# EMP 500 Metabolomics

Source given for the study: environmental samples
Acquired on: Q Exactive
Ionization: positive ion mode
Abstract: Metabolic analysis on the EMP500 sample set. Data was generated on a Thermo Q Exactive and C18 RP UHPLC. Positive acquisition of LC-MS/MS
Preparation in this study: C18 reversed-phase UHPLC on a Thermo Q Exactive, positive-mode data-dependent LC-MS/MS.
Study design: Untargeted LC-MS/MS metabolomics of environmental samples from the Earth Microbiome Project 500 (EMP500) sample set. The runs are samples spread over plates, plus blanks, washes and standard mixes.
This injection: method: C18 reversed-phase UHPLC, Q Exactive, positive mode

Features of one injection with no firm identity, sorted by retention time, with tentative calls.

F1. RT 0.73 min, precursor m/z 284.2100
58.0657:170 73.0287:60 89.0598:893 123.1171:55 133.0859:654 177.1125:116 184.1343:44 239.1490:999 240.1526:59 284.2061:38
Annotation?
Small ions: 123.1171 C9H15+, 73.0287 C3H5O2+, 58.0657 C3H8N+. No formula scored well. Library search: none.

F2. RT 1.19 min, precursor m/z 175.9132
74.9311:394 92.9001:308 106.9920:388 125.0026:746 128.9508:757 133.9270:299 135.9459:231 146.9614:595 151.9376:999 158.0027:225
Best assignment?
Reads as inorganic or metal-containing ion.

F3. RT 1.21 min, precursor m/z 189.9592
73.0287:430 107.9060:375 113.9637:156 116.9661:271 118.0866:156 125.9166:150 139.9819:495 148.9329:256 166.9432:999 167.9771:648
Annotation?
Reads as inorganic or metal-containing ion.

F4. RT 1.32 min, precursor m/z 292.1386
56.9120:42 84.9601:255 99.0449:52[C5H7O2+] 127.0390:884[C6H7O3+] 155.0340:999[C7H7O4+] 215.0559:474[C9H11O6+ loss of C3H11NO] 225.1829:58 259.1167:79 280.1155:44
Which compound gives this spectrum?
C12H22NO7+; most likely C12H18O7 as [M+NH4]+. No structure assigned.

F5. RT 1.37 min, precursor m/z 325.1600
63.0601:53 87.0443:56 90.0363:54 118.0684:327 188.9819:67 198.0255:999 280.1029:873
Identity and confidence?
Precursor loses C2H7N to 280.1029. Small ions: 87.0443 C4H7O2+. No formula scored well. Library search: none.

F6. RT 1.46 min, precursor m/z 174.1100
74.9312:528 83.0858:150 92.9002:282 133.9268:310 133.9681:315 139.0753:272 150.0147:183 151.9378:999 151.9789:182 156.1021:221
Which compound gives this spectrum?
No formula scored well. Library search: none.

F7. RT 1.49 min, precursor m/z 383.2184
81.0699:32 123.1166:229[C9H15+] 126.0552:139[C6H8NO2+] 143.0817:50[C6H11N2O2+] 183.1129:999[C9H15N2O2+] 209.1279:38 383.2168:286[C19H31N2O6+ (precursor)]
Best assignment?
Tentative composition C19H31N2O6+.
Structure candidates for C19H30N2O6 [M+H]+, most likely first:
- CC1(C)CC(OC(=O)CCC(=O)O)CC(C)(C)N1CCN1C(=O)CCC1=O (in silico) (0.14)
- other (0.86)

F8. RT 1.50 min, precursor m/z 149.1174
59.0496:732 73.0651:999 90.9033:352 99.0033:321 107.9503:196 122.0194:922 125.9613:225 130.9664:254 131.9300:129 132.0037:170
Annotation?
C7H17O3+; most likely C7H16O3 as [M+H]+. No structure assigned.

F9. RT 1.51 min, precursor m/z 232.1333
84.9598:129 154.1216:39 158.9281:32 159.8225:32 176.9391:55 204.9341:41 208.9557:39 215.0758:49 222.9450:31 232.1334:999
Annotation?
Tentative composition C14H18NO2+. A better scan would help confirm this.

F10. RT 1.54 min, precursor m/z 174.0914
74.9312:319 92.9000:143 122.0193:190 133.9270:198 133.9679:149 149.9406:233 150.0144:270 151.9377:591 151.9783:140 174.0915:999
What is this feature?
Ion formula C11H12NO+; adduct and structure open. A better scan would help confirm this. Some main peaks are unassigned, so the spectrum may be mixed.

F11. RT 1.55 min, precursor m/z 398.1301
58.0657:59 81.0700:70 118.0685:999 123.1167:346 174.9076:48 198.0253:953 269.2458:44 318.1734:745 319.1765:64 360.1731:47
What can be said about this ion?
Precursor loses SO3 to 318.1734. Tentative formulas, best first: C15H28NO7S2+ (77% of fragment height). Under C15H28NO7S2+: fragment formulas: 318.1734 C15H28NO4S+, 198.0253 C5H12NO3S2+, 123.1167 C9H15+, 118.0685 C5H12NS+, 81.0700 C6H9+, 58.0657 C3H8N+. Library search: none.

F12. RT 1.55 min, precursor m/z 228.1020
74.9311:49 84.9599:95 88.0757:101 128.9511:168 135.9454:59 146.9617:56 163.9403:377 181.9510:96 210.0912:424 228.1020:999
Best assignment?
C14H14NO2+; most likely C14H13NO2 as [M+H]+. No structure assigned.

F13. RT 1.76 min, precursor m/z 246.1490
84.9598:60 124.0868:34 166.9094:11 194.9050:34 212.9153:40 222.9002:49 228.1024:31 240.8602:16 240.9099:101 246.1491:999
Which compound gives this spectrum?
Tentative composition C15H20NO2+. A better scan would help confirm this.

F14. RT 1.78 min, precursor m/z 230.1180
84.9601:32 123.0801:27[C8H11O+] 139.0653:23 148.0874:23 150.9151:21 153.0912:22[C9H13O2+ loss of C5H3N] 198.0919:21[C13H12NO+ loss of CH4O] 212.1071:131[C14H14NO+ loss of H2O] 213.1108:30 230.1181:999[C14H16NO2+ (precursor)]
What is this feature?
Tentative composition C14H16NO2+.
Structure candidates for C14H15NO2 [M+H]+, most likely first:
- [6-methyl-4-(2-methylphenoxy)-3-pyridinyl]methanol, Cc1cc(Oc2ccccc2C)c(CO)cn1 (0.14)
- 5,6,7,8,9,10-hexahydrocyclohepta[b]indole-4-carboxylic acid, O=C(O)c1cccc2c3c([nH]c12)CCCCC3 (0.04)
- other (0.82)

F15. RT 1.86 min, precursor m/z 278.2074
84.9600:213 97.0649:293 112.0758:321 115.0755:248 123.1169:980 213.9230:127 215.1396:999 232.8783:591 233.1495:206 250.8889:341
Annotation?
Precursor loses C2H7N to 233.1495. Small ions: 123.1169 C9H15+. No formula scored well. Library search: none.

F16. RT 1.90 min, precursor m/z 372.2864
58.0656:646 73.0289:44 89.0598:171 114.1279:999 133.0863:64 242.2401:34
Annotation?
Small ions: 133.0863 C6H13O3+, 114.1279 C7H16N+, 89.0598 C4H9O2+, 58.0656 C3H8N+. Tentative formulas, best first: C19H38N3O4+ (69% of fragment height). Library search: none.

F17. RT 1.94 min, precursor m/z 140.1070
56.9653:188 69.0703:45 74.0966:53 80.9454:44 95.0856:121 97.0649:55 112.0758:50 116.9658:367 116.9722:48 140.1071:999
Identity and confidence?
Ion formula C8H14NO+; adduct and structure open.

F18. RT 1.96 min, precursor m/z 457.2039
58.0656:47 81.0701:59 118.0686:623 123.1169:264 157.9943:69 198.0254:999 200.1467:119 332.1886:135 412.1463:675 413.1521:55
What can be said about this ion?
Precursor loses C2H7N to 412.1463. Small ions: 123.1169 C9H15+, 81.0701 C6H9+. No formula scored well. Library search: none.

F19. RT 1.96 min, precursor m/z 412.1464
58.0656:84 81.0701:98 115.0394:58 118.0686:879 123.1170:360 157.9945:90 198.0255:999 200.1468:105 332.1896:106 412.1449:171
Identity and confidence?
Precursor loses SO3 to 332.1896. Small ions: 123.1170 C9H15+, 115.0394 C5H7O3+, 81.0701 C6H9+, 58.0656 C3H8N+. No formula scored well. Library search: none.

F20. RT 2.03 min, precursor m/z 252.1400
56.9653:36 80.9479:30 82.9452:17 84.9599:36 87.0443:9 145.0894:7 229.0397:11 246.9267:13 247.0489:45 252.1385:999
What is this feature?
No formula scored well. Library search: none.

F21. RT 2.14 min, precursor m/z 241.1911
80.9486:198 95.0855:192[C7H11+] 109.0648:207[C7H9O+] 137.0960:610[C9H13O+] 154.1230:999[C9H16NO+ loss of C4H9NO] 182.1541:299[C11H20NO+ loss of C2H5NO] 196.1335:898[C11H18NO2+ loss of C2H7N] 223.1316:199 224.1081:351 225.1137:261
Annotation?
Tentative composition C13H25N2O2+.

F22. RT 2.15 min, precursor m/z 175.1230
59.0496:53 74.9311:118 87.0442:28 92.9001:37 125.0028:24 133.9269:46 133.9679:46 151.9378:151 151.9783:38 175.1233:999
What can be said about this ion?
Tentative composition C11H15N2+.

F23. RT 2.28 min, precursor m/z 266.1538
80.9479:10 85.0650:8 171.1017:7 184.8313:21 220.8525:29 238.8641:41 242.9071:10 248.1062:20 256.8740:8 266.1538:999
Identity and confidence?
Tentative composition C18H20NO+. This ion alone may not settle the call.

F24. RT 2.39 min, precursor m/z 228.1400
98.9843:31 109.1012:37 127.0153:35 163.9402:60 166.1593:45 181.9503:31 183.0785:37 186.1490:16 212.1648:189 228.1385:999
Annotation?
Small ions: 166.1593 C11H20N+, 109.1012 C8H13+. No formula scored well. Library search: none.

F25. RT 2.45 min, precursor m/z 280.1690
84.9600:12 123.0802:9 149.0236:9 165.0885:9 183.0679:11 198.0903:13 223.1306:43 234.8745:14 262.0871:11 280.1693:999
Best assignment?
Tentative composition C19H22NO+. A better scan would help confirm this.

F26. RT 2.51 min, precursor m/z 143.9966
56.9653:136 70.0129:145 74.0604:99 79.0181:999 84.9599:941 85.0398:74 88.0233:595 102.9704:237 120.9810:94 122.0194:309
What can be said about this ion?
Small ions: 79.0181 C5H3O+. No formula scored well. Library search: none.

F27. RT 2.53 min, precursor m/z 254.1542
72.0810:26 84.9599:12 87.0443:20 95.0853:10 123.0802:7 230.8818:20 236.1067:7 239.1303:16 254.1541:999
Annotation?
Tentative composition C17H20NO+.

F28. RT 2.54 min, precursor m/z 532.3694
59.0497:261[C3H7O+] 87.0443:156[C4H7O2+] 89.0598:999[C4H9O2+] 101.0595:33 103.0757:193[C5H11O2+] 131.0705:47[C6H11O3+] 133.0861:502[C6H13O3+] 147.1020:153[C7H15O3+] 177.1129:121[C8H17O4+] 191.1276:38
Annotation?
C24H54NO11+; most likely C24H50O11 as [M+NH4]+. No structure assigned.
Structure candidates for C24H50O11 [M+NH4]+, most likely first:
- COCCOCCOCCOCCOCCOCCOCCOCCOCCOCCOC(C)C (0.17)
- other (0.83)

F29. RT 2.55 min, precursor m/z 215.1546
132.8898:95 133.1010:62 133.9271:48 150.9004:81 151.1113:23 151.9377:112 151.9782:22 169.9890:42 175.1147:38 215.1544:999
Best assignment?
Small ions: 133.1010 C10H13+. No formula scored well. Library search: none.

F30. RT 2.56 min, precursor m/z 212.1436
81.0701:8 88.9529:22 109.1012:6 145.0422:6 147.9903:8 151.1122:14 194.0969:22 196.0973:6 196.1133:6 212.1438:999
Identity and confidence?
Tentative composition C15H18N+. A better scan would help confirm this.

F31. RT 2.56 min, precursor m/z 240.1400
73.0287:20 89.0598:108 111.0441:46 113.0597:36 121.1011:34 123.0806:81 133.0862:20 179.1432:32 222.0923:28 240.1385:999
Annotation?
Small ions: 121.1011 C9H13+. No formula scored well. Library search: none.

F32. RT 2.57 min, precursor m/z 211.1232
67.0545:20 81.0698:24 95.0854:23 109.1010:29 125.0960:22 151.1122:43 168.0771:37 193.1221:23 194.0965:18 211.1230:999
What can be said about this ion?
Precursor loses NH3 to 194.0965. Small ions: 109.1010 C8H13+, 95.0854 C7H11+, 81.0698 C6H9+, 67.0545 C5H7+. No formula scored well. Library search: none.

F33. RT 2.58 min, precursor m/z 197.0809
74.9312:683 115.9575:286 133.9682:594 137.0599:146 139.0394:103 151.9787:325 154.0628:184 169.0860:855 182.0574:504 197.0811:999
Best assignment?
C10H13O4+; most likely C10H12O4 as [M+H]+. No structure assigned.

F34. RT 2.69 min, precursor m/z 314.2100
74.0966:102[C4H12N+] 80.9483:13 82.9453:10 156.0781:11 163.0383:11 262.2088:11 296.1314:10 296.1649:13 296.2009:12[C20H26NO+ loss of H2O] 314.2108:999[C20H28NO2+ (precursor)]
What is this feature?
Tentative composition C20H28NO2+. A better scan would help confirm this.
Structure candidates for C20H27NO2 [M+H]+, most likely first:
- Oxilorphan, Oc1ccc2c(c1)C13CCCCC1(O)C(C2)N(CC1CC1)CC3 (0.13)
- other (0.87)
